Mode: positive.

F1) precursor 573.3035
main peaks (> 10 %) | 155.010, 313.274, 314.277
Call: Main product ions: 313.274 C19H37O3+, 155.010 C3H8O5P+. Likely the lipid LPI 16:0 (C25H49O12P, [M+H]+). Confidence 0.90. RT 6.8 min.

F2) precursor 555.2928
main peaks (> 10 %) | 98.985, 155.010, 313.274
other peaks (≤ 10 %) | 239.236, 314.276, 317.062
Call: Likely the lipid LPI 16:0 (C25H49O12P, [M+H-H2O]+). Confidence 0.82. RT 6.8 min.

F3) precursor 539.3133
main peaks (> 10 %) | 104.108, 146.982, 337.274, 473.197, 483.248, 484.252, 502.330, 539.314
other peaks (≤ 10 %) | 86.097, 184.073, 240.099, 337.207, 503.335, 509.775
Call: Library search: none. No formula scored well. Low-mass fragments fit 104.108 C5H14NO+, 86.097 C5H12N+. Commonly read as 104.108 (choline), though other structures fit. RT 6.8 min.

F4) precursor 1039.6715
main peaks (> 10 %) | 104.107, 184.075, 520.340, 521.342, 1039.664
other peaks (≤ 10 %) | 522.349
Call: Ion formula probably C52H101N2O14P2+. Some main peaks are unassigned, so the spectrum may be mixed. RT 6.9 min.

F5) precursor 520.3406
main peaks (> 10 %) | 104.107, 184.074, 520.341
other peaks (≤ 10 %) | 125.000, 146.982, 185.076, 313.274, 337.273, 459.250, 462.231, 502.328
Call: Fragments: 313.274 C19H37O3+, 184.074 C5H15NO4P+, 125.000 C2H6O4P+, 104.107 C5H14NO+. A weak lead: LPC 18:2, C26H50NO7P, [M+H]+. Confidence 0.54. RT 6.9 min.

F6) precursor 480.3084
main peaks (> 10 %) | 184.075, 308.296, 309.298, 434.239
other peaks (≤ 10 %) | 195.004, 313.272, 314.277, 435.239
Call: Ion C23H47NO7P+, likely [M+H]+ of C23H46NO7P; structure open. Class: Glycerophospholipids. Confidence 0.88. RT 7.0 min.
Structure candidates for C23H46NO7P [M+H]+, most likely first: GP-NAE 18:1, CCCCCCCCC=CCCCCCCCC(=O)NCCOP(=O)(O)OCC(O)CO, p=49% | CCCCCCCCC=CCCCCCCCC(=O)C(CN)OP(=O)(O)OCC(O)CO, p=3% | none of these, p=48%

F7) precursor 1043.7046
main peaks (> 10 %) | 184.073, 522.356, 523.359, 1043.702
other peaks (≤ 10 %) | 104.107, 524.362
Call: Ion formula C52H105N2O14P2+; adduct and structure open. Some main peaks are unassigned, so the spectrum may be mixed. RT 7.2 min.

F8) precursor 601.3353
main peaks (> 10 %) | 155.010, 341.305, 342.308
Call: Likely the lipid LPI 18:0 (C27H53O12P, [M+H]+). Confidence 0.78. RT 7.5 min.

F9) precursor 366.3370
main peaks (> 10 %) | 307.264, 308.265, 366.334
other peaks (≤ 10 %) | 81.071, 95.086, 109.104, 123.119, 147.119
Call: Ion formula C23H44NO2+; adduct and structure open. A better scan would help confirm this. Confidence 0.94. RT 7.5 min.

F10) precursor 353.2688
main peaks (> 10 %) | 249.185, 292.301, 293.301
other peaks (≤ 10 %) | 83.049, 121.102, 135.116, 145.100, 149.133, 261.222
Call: Assigned ions: 261.222 C18H29O+, 249.185 C16H25O2+, 149.133 C11H17+, 121.102 C9H13+, 83.049 C5H7O+. Ion formula probably C21H37O4+. Some main peaks are unassigned, so the spectrum may be mixed. RT 7.8 min.

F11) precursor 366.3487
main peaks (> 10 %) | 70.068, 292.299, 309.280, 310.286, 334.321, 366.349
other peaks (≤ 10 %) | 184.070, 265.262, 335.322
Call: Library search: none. Tentative formulas, best first: C22H44N3O+ (68% of fragment height). RT 8.0 min.

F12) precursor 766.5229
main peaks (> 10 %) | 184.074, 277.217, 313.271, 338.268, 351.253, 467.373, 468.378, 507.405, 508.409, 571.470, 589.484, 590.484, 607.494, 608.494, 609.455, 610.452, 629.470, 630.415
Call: Main product ions: 589.484 C37H65O5+, 507.405 C31H55O5+, 467.373 C28H51O5+. A weak lead: PE 34:1;O3, C39H76NO11P, [M+H]+. Confidence 0.51. RT 8.0 min.

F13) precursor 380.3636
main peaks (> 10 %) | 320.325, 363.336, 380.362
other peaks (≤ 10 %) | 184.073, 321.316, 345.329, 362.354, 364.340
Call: Ion formula probably C23H46N3O+. Confidence 0.70. RT 8.1 min.

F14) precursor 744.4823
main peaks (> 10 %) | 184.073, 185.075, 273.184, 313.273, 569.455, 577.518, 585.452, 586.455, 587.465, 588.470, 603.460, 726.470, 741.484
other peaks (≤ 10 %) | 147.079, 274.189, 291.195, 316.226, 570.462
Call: Ion formula probably C39H71NO10P+. Class: Glycerophospholipids. Confidence 0.83. RT 8.3 min.

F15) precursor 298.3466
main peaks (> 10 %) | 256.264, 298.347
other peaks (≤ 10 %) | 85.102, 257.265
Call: Ion formula probably C20H44N+. A better scan would help confirm this. RT 8.3 min.

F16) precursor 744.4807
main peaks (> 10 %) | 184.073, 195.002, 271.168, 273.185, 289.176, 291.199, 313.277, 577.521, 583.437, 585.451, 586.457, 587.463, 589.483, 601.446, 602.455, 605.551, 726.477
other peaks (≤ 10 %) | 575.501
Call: Main product ions: 577.521 C37H69O4+, 184.073 C5H15NO4P+. Ion formula probably C39H71NO10P+. Confidence 0.80. RT 8.4 min.

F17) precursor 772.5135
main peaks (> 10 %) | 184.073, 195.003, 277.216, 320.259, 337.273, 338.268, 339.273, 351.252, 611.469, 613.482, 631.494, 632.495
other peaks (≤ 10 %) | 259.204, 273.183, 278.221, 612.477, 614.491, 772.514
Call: Ion formula probably C41H75NO10P+. A better scan would help confirm this. Confidence 0.76. RT 8.4 min.

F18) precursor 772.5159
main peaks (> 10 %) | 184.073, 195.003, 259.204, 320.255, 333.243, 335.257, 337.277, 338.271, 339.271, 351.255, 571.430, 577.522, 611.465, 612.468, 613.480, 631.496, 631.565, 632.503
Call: Ion formula probably C41H75NO10P+. A better scan would help confirm this. Confidence 0.73. RT 8.5 min.

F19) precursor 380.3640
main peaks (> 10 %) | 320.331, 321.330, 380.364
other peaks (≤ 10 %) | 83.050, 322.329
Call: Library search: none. Tentative formulas, best first: C23H46N3O+ (39% of fragment height). If right, neutral C23H45N3O, [M+H]+. RT 8.5 min.

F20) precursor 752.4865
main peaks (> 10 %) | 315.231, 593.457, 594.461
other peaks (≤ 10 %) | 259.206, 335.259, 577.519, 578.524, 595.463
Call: Ion formula probably C41H71NO9P+. Confidence 0.74. RT 8.5 min.

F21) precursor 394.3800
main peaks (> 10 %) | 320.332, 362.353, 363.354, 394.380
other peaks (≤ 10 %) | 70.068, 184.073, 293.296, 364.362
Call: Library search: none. Tentative formulas, best first: C24H48N3O+ (55% of fragment height). Mass differences fit CH4O to 362.353. RT 8.7 min.

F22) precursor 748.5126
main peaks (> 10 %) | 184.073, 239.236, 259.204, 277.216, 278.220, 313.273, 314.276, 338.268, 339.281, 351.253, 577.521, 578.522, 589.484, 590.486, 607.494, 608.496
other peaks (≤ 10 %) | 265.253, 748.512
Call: Ion formula probably C39H75NO10P+. Confidence 0.86. RT 8.7 min.

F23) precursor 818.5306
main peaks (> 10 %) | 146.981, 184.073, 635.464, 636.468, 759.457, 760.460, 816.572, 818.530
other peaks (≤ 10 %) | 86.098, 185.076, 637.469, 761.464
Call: Ion formula probably C44H78NNaO9P+. Confidence 0.83. RT 8.9 min.

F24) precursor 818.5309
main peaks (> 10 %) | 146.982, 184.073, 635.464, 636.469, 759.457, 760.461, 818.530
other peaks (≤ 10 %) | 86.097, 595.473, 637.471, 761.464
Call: Ion C44H78NNaO9P+, likely [M+Na]+ of C44H78NO9P; structure open. Confidence 0.81. RT 8.9 min.

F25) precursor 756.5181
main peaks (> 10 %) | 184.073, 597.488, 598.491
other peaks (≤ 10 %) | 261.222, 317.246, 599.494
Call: A weak lead: PE 36:4;O, C41H74NO9P, [M+H]+. Confidence 0.61. RT 9.1 min.

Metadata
Source given for the study: food metagenome
Mass spectrometer: maXis
Sample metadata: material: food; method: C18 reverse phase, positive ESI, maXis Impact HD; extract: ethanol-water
Project: GFOP - Food - Plate1-26;28
